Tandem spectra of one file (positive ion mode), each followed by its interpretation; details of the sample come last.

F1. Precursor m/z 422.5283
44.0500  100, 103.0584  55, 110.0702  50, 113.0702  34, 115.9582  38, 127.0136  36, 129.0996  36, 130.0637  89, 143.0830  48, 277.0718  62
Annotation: By mass alone: 44.0500 C2H6N+. Formula: undetermined. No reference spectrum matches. It comes off at 6.1 min.

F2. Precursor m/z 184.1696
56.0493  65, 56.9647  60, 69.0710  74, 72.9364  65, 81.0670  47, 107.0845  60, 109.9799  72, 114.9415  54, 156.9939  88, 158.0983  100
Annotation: Composition C11H22NO+; not identified further. Much of the strong signal is not assigned to this ion. It comes off at 6.1 min.

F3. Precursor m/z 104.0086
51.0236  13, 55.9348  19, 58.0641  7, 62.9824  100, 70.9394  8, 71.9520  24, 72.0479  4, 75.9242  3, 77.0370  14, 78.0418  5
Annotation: Reads as inorganic or metal-containing ion. It comes off at 6.1 min.

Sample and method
Organism or sample type: Homo sapiens
MS platform: 6545 Q-TOF LC/MS
Study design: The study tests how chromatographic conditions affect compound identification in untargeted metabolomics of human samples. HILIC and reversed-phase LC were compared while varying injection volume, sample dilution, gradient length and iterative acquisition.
Run details: method: reversed-phase LC; dose: 5 uL injection
Dataset: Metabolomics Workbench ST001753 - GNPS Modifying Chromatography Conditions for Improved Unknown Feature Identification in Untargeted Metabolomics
